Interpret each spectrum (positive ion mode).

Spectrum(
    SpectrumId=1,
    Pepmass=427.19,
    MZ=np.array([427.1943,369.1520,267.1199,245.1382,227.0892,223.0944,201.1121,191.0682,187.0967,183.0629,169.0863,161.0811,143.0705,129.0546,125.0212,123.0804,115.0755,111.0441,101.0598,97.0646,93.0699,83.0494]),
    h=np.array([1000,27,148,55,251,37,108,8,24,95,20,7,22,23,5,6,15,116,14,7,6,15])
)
Fragments with one fitting formula: 169.0863 C9H13O3+, 143.0705 C7H11O3+, 129.0546 C6H9O3+, 115.0755 C6H11O2+, 111.0441 C6H7O2+, 101.0598 C5H9O2+, 83.0494 C5H7O+. Retention 8.2 min.

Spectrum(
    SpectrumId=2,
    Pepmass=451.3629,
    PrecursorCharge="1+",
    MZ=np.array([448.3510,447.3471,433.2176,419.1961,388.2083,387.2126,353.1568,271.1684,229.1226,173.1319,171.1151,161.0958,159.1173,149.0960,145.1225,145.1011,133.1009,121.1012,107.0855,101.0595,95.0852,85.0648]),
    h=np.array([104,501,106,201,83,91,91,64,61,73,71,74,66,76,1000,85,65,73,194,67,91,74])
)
Fragments with one fitting formula: 173.1319 C13H17+, 159.1173 C12H15+, 149.0960 C10H13O+, 145.1225 C8H17O2+, 145.1011 C11H13+, 133.1009 C10H13+, 121.1012 C9H13+, 107.0855 C8H11+, 101.0595 C5H9O2+, 95.0852 C7H11+, 85.0648 C5H9O+. Retention 8.2 min.

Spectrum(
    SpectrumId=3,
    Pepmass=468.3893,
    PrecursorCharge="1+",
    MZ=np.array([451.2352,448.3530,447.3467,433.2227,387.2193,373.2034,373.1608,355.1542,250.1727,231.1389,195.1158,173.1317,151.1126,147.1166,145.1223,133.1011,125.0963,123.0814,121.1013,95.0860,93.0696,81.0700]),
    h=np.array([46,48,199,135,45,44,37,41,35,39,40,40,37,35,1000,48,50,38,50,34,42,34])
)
Fragments with one fitting formula: 145.1223 C8H17O2+, 125.0963 C8H13O+, 121.1013 C9H13+. Retention 8.2 min.

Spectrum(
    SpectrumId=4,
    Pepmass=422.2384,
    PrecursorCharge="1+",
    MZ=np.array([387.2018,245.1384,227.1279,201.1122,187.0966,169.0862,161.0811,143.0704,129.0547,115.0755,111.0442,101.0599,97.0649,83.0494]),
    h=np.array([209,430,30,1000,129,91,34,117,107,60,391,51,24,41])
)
Fragments with one fitting formula: 143.0704 C7H11O3+, 129.0547 C6H9O3+, 115.0755 C6H11O2+, 111.0442 C6H7O2+, 101.0599 C5H9O2+. Retention 8.3 min.

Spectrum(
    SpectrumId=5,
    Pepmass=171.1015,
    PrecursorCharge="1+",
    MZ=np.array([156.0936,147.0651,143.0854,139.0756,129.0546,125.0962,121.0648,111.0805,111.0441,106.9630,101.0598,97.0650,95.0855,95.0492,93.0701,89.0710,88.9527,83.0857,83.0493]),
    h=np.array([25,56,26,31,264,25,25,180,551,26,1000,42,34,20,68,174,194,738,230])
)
Fragments with one fitting formula: 129.0546 C6H9O3+, 111.0805 C7H11O+, 111.0441 C6H7O2+, 101.0598 C5H9O2+, 93.0701 C7H9+, 83.0857 C6H11+, 83.0493 C5H7O+. Retention 8.3 min.

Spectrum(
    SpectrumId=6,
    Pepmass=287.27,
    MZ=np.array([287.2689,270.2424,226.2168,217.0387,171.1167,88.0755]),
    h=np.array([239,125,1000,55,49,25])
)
No confident match or formula. Retention 8.3 min.

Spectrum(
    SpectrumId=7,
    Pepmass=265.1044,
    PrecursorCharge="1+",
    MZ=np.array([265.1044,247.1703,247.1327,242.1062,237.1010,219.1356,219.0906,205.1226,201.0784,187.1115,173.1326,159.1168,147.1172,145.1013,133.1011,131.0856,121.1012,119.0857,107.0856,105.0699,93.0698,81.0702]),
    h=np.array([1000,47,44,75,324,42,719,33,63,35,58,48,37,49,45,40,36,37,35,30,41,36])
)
Fragments with one fitting formula: 133.1011 C10H13+, 119.0857 C9H11+, 93.0698 C7H9+. Retention 8.3 min.

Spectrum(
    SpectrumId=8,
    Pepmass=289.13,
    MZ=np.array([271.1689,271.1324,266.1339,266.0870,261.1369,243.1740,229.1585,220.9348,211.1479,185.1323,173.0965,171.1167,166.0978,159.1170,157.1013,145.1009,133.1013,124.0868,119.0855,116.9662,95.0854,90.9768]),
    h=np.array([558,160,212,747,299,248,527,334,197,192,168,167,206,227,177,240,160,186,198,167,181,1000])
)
Fragments with one fitting formula: 171.1167 C13H15+, 166.0978 C8H12N3O+, 159.1170 C12H15+, 157.1013 C12H13+, 145.1009 C11H13+, 133.1013 C10H13+, 124.0868 C6H10N3+, 119.0855 C9H11+, 95.0854 C7H11+. Retention 8.3 min.

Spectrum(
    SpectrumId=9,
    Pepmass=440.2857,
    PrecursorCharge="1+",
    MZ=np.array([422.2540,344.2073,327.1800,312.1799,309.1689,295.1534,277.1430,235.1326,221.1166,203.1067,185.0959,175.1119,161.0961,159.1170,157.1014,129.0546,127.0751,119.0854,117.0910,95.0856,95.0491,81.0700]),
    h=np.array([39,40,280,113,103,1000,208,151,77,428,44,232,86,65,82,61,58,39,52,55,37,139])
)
Fragments with one fitting formula: 159.1170 C12H15+, 157.1014 C12H13+, 129.0546 C6H9O3+, 127.0751 C7H11O2+, 117.0910 C6H13O2+, 95.0856 C7H11+, 81.0700 C6H9+. Retention 8.3 min.

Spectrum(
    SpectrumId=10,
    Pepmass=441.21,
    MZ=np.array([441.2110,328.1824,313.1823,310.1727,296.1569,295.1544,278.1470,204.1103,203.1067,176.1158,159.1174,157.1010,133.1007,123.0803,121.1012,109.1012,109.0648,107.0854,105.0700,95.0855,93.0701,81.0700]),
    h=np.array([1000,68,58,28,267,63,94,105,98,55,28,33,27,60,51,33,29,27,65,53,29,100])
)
Fragments with one fitting formula: 159.1174 C12H15+, 157.1010 C12H13+, 133.1007 C10H13+, 123.0803 C8H11O+, 121.1012 C9H13+, 109.1012 C8H13+, 109.0648 C7H9O+, 107.0854 C8H11+, 105.0700 C8H9+, 95.0855 C7H11+, 93.0701 C7H9+, 81.0700 C6H9+. Retention 8.3 min.

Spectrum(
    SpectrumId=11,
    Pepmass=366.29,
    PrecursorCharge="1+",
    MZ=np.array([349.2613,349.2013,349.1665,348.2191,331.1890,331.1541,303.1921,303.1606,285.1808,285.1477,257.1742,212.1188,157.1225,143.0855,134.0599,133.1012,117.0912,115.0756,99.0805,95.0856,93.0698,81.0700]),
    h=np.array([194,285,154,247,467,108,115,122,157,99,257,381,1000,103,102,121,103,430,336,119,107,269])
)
Fragments with one fitting formula: 157.1225 C9H17O2+, 143.0855 C11H11+, 133.1012 C10H13+, 117.0912 C6H13O2+, 115.0756 C6H11O2+, 99.0805 C6H11O+, 95.0856 C7H11+, 93.0698 C7H9+, 81.0700 C6H9+. Retention 8.4 min.

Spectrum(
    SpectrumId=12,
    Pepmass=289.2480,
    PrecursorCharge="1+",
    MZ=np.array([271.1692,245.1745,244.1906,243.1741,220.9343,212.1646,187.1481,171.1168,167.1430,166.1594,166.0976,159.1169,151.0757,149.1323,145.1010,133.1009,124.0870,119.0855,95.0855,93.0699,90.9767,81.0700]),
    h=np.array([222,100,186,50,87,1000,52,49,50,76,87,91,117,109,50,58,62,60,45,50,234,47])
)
Unknown. Retention 8.4 min.

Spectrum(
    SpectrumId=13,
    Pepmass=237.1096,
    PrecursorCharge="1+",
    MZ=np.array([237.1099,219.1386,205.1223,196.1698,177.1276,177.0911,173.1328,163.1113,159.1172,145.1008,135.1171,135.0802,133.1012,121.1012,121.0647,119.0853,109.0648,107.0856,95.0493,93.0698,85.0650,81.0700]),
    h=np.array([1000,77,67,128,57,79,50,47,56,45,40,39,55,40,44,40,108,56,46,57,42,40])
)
Fragments with one fitting formula: 135.1171 C10H15+, 121.1012 C9H13+, 109.0648 C7H9O+, 107.0856 C8H11+, 95.0493 C6H7O+, 93.0698 C7H9+, 85.0650 C5H9O+, 81.0700 C6H9+. Retention 8.4 min.

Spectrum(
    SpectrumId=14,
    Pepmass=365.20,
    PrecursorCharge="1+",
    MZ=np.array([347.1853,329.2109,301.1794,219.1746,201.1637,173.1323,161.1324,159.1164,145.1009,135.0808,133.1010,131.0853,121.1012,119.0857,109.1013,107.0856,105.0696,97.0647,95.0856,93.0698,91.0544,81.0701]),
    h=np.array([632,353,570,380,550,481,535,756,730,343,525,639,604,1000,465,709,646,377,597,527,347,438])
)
Fragments with one fitting formula: 173.1323 C13H17+, 161.1324 C12H17+, 159.1164 C12H15+, 145.1009 C11H13+, 135.0808 C9H11O+, 133.1010 C10H13+, 131.0853 C10H11+, 121.1012 C9H13+, 119.0857 C9H11+, 109.1013 C8H13+, 107.0856 C8H11+, 105.0696 C8H9+, 97.0647 C6H9O+, 95.0856 C7H11+, 93.0698 C7H9+, 91.0544 C7H7+, 81.0701 C6H9+. Commonly read as 91.0544 (benzyl or tropylium), though other structures fit. Retention 8.4 min.

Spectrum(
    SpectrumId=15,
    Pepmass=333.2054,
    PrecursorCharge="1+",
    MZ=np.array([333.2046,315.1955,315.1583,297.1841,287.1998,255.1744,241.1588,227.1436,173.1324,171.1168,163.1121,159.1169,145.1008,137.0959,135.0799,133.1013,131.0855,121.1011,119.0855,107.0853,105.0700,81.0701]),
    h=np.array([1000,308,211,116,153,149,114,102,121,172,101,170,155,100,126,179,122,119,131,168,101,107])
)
Fragments with one fitting formula: 173.1324 C13H17+, 171.1168 C13H15+, 163.1121 C11H15O+, 159.1169 C12H15+, 145.1008 C11H13+, 137.0959 C9H13O+, 133.1013 C10H13+, 131.0855 C10H11+, 121.1011 C9H13+, 119.0855 C9H11+, 107.0853 C8H11+, 105.0700 C8H9+, 81.0701 C6H9+. Retention 8.5 min.

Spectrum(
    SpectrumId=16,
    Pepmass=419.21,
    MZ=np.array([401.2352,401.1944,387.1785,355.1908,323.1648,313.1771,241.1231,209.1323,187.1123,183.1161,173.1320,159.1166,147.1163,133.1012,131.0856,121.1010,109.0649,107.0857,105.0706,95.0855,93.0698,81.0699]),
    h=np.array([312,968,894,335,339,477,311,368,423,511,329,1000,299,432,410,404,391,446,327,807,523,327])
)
Fragments with one fitting formula: 173.1320 C13H17+, 159.1166 C12H15+, 147.1163 C11H15+, 133.1012 C10H13+, 131.0856 C10H11+, 121.1010 C9H13+, 109.0649 C7H9O+, 107.0857 C8H11+, 105.0706 C8H9+, 95.0855 C7H11+, 93.0698 C7H9+, 81.0699 C6H9+. Retention 8.5 min.

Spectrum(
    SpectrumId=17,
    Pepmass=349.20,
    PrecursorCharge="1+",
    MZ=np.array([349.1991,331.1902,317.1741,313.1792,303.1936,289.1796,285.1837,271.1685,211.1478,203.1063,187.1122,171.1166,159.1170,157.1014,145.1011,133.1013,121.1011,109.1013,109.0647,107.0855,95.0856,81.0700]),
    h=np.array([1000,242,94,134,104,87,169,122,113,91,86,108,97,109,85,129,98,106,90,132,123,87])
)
Fragments with one fitting formula: 171.1166 C13H15+, 159.1170 C12H15+, 157.1014 C12H13+, 145.1011 C11H13+, 133.1013 C10H13+, 121.1011 C9H13+, 109.1013 C8H13+, 109.0647 C7H9O+, 107.0855 C8H11+, 95.0856 C7H11+, 81.0700 C6H9+. Retention 8.5 min.

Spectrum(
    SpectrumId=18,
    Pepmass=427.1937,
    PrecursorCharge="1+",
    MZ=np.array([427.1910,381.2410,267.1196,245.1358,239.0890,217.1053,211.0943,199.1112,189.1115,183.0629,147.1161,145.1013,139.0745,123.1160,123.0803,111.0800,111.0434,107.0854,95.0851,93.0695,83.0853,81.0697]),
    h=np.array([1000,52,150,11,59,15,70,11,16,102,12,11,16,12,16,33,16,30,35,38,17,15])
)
Fragments with one fitting formula: 145.1013 C11H13+, 123.0803 C8H11O+, 107.0854 C8H11+, 95.0851 C7H11+, 93.0695 C7H9+, 83.0853 C6H11+, 81.0697 C6H9+. Retention 8.6 min.

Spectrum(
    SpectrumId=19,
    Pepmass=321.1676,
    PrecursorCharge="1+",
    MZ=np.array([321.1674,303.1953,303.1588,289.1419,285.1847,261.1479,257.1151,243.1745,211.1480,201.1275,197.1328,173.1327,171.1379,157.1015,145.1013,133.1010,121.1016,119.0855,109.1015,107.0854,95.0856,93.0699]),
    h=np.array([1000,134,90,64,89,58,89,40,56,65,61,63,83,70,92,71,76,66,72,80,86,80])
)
Fragments with one fitting formula: 171.1379 C10H19O2+, 157.1015 C12H13+, 145.1013 C11H13+, 133.1010 C10H13+, 121.1016 C9H13+, 119.0855 C9H11+, 109.1015 C8H13+, 107.0854 C8H11+, 95.0856 C7H11+, 93.0699 C7H9+. Retention 8.7 min.

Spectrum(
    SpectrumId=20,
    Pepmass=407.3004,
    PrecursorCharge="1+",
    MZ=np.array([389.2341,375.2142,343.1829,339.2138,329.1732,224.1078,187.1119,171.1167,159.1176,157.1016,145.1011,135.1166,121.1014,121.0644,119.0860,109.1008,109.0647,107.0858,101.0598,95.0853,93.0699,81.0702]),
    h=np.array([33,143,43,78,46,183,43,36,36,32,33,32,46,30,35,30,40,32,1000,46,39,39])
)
Fragments with one fitting formula: 101.0598 C5H9O2+. Retention 8.7 min.

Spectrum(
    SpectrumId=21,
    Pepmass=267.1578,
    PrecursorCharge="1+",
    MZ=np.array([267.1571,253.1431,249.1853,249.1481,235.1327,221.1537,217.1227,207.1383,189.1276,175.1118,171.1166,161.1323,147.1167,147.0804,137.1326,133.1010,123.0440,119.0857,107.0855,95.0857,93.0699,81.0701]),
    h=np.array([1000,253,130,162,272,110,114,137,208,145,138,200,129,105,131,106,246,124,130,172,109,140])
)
Fragments with one fitting formula: 161.1323 C12H17+, 147.1167 C11H15+, 137.1326 C10H17+, 133.1010 C10H13+, 123.0440 C7H7O2+, 119.0857 C9H11+, 107.0855 C8H11+, 95.0857 C7H11+, 93.0699 C7H9+, 81.0701 C6H9+. Retention 8.8 min.

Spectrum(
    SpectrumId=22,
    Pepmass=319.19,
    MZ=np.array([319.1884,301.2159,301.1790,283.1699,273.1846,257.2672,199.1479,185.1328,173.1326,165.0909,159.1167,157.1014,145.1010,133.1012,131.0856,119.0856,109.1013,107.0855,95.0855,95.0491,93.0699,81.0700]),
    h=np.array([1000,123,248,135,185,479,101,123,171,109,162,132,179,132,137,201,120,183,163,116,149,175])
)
Fragments with one fitting formula: 173.1326 C13H17+, 159.1167 C12H15+, 157.1014 C12H13+, 145.1010 C11H13+, 133.1012 C10H13+, 131.0856 C10H11+, 119.0856 C9H11+, 109.1013 C8H13+, 107.0855 C8H11+, 95.0855 C7H11+, 95.0491 C6H7O+, 93.0699 C7H9+, 81.0700 C6H9+. Retention 8.8 min.

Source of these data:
Source given for the study: environmental samples
Mass spectrometer: Q Exactive
Preparation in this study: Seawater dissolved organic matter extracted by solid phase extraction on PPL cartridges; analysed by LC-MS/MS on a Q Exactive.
Extract: PPL solid phase extraction
Setting: coral reef
Material: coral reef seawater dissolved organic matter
Dataset: Coral Reef DOM - HRAMP
Keywords: Coral reef, DOM, Dissolved Organic Matter, Environmental Metabolomics
